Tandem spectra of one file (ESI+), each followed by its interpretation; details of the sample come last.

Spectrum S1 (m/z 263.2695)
strong (>30%): 132.138 [C7H18NO+]
-> Best ion formula, uncertain: C14H35N2O2+. Elutes at 26.1 min.

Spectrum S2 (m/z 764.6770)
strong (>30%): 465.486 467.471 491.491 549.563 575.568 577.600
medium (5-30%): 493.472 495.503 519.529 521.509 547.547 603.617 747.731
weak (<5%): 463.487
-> Ion formula C47H90NO6+; adduct and structure open. This scan alone may not settle the call. Elutes at 26.2 min.

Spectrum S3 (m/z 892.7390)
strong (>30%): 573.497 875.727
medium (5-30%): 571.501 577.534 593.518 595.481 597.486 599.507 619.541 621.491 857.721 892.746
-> Ion formula C57H98NO6+; adduct and structure open. Elutes at 26.3 min.

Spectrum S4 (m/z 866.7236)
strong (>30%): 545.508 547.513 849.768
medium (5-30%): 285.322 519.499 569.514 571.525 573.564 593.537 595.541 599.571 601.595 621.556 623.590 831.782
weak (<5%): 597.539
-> Ion formula C55H96NO6+; adduct and structure open. This scan alone may not settle the call. Elutes at 26.3 min.

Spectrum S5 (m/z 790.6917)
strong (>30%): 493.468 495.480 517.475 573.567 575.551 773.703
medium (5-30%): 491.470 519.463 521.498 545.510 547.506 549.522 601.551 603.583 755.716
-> Ion formula C49H92NO6+; adduct and structure open. This scan alone may not settle the call. Elutes at 26.3 min.

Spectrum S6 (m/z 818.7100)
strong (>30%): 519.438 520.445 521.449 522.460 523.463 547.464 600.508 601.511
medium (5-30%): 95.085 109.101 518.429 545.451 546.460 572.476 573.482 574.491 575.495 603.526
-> Best ion formula, uncertain: C51H94NO6+. What was isolated is the M+2 isotope of that ion. Elutes at 26.3 min.

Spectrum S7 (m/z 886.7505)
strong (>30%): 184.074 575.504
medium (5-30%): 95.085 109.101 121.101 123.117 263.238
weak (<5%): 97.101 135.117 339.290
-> Small ions: 123.117 C9H15+, 121.101 C9H13+, 109.101 C8H13+, 95.085 C7H11+. No formula scored well. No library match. Elutes at 26.3 min.

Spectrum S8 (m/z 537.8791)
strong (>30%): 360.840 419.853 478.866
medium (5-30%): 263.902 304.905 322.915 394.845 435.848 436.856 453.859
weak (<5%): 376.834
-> Reads as inorganic or metal-containing ion. Elutes at 26.4 min.

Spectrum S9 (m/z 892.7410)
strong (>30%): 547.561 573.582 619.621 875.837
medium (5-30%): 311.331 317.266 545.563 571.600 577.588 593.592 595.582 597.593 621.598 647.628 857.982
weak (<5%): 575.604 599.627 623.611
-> Ion formula C57H98NO6+; adduct and structure open. This scan alone may not settle the call. Elutes at 26.4 min.

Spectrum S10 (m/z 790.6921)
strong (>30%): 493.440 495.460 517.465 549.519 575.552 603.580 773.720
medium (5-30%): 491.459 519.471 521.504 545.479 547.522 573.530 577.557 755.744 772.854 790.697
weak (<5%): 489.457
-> Best ion formula, uncertain: C49H92NO6+. Elutes at 26.5 min.

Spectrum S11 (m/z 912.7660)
strong (>30%): 601.519 [C39H69O4+]
medium (5-30%): 95.085 [C7H11+] 109.101 [C8H13+] 121.101 [C9H13+] 135.117 [C10H15+] 263.236 [C18H31O+] 265.253 [C18H33O+] 339.290 [C21H39O3+] 603.534 [C39H71O4+]
weak (<5%): 184.074 337.273 [C21H37O3+]
-> Best ion formula, uncertain: C57H102NO7+. Elutes at 26.5 min.

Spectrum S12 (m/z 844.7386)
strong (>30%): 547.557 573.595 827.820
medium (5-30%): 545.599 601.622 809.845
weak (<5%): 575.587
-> Ion formula C53H98NO6+; adduct and structure open. This scan alone may not settle the call. Elutes at 26.7 min.

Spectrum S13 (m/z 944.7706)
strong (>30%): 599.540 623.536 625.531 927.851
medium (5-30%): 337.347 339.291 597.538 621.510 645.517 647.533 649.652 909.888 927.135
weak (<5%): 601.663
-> Best ion formula, uncertain: C61H102NO6+. Elutes at 26.7 min.

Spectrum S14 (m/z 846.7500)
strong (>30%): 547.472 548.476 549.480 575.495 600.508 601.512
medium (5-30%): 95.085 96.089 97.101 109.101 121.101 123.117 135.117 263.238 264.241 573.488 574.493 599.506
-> Best ion formula, uncertain: C53H98NO6+. What was isolated is the M+2 isotope of that ion. Elutes at 26.8 min.

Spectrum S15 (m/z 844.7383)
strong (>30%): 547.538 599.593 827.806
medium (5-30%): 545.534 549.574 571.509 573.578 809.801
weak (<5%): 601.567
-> Ion formula C53H98NO6+; adduct and structure open. This scan alone may not settle the call. Much of the strong signal is not assigned to this ion. Elutes at 26.9 min.

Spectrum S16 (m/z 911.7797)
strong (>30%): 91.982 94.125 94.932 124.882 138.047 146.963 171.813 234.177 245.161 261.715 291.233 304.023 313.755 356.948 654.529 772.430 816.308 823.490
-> Best ion formula, uncertain: C57H103N2O6+. Another ion of the same compound would help confirm this. Elutes at 26.9 min.

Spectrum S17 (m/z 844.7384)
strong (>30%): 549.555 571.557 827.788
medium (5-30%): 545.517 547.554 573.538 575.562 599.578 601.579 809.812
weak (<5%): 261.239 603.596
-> Best ion formula, uncertain: C53H98NO6+. Much of the strong signal is not assigned to this ion. Elutes at 27.0 min.

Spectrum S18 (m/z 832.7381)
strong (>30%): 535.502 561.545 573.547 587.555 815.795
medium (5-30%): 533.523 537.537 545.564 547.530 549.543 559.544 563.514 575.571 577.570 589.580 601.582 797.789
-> Best ion formula, uncertain: C52H98NO6+. Elutes at 27.1 min.

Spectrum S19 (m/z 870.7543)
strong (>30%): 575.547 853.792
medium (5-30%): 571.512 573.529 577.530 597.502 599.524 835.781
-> Ion formula C55H100NO6+; adduct and structure open. This scan alone may not settle the call. Much of the strong signal is not assigned to this ion. Elutes at 27.1 min.

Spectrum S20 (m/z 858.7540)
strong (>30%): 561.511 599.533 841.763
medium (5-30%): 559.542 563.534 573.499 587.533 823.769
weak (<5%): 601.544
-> Best ion formula, uncertain: C54H100NO6+. Much of the strong signal is not assigned to this ion. Elutes at 27.1 min.

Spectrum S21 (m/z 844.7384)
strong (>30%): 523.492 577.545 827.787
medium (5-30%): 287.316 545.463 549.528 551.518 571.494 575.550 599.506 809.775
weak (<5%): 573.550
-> Best ion formula, uncertain: C53H98NO6+. Elutes at 27.2 min.

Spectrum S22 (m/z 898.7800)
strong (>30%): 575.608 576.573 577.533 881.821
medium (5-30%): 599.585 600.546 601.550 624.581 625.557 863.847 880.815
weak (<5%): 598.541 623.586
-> Best ion formula, uncertain: C57H102NO6+. What was isolated is the M+2 isotope of that ion. Elutes at 27.2 min.

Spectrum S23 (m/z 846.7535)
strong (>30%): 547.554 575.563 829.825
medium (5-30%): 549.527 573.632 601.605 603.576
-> Ion formula C53H100NO6+; adduct and structure open. This scan alone may not settle the call. Elutes at 27.2 min.

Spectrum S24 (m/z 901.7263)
strong (>30%): 597.524 642.521 645.549
medium (5-30%): 523.508 [C34H67O3+] 524.506 598.529 599.551 619.528 621.547 [C39H73O5+] 640.615 641.573 [C39H77O6+] 646.540 647.540 883.820 884.912
weak (<5%): 575.601 602.593 603.610 [C41H79O2+]
-> C57H98NaO6+; most likely C57H98O6 as [M+Na]+. No structure assigned. This scan alone may not settle the call. Elutes at 27.3 min.

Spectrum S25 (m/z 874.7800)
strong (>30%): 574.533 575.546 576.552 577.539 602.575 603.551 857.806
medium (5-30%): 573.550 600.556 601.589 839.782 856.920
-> Best ion formula, uncertain: C55H102NO6+. What was isolated is the M+2 isotope of that ion. Elutes at 27.3 min.

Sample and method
Acquired on: LTQ Velos ETD
Run type: pooled QC
Method: LC-MS/MS lipidomics positive mode
Project: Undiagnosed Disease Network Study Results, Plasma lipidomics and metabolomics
